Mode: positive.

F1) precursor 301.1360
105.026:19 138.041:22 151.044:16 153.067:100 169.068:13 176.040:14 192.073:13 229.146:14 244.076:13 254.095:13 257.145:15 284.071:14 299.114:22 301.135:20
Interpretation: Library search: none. No confident formula. Mass differences fit CO2 to 257.145. Retention 3.9 min.

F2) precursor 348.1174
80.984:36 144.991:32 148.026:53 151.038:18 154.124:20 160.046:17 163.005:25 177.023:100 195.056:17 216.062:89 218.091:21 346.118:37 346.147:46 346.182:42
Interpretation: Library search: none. No confident formula. Retention 2.8 min.

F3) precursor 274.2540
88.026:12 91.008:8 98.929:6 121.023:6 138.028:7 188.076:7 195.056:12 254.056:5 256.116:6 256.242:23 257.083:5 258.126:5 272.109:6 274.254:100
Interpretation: Tentative composition C19H32N+. Retention 4.3 min.

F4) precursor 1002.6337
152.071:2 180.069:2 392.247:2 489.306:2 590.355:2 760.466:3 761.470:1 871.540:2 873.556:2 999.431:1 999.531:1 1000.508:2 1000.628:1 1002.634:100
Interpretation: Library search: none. No confident formula. Fragments with one fitting formula: 152.071 C8H10NO2+. Retention 3.9 min.

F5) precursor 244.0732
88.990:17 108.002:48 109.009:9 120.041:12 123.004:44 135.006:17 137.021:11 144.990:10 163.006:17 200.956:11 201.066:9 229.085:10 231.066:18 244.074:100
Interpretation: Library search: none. No confident formula. Mass differences fit HNCO to 201.066. Retention 1.4 min.

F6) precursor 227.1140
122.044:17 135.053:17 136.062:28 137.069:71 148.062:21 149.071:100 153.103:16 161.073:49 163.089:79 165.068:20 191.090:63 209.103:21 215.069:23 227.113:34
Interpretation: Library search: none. No confident formula. Mass differences fit H2O to 209.103. Fragments with one fitting formula: 153.103 C8H13N2O+. Retention 2.3 min.

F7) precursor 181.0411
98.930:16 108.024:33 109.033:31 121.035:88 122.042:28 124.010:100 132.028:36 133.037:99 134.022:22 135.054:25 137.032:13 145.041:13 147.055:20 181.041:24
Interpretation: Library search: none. No confident formula. Mass differences fit CH4S to 133.037. Retention 1.1 min.

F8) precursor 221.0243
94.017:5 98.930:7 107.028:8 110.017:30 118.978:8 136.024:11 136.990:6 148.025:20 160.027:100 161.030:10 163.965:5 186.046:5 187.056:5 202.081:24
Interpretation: Likely inorganic or metal-containing ion. A better scan would help confirm this. Retention 0.3 min.

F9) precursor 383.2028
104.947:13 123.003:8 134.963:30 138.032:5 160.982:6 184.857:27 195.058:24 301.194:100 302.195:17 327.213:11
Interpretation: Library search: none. Candidate ion formulas, none certain: C17H36O5PS+ 0.15. Retention 6.2 min.

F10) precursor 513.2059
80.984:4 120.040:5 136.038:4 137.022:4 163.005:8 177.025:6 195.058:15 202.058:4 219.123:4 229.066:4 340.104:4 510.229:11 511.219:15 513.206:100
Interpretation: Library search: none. No confident formula. Retention 3.3 min.

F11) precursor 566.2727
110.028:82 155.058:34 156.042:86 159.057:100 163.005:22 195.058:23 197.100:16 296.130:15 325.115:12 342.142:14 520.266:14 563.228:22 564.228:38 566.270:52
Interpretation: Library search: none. No confident formula. Mass differences fit CH2O2 to 520.266. Retention 3.1 min.

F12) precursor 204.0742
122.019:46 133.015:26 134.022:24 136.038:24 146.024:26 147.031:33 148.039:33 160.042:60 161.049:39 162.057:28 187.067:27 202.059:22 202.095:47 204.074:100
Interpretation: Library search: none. No confident formula. Retention 2.6 min.

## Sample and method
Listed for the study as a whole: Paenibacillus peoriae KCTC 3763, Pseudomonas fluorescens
Acquired on: impact HD
This injection: material: ground coffee culture extract; time: day 2; extract: 50% methanol in water
Study: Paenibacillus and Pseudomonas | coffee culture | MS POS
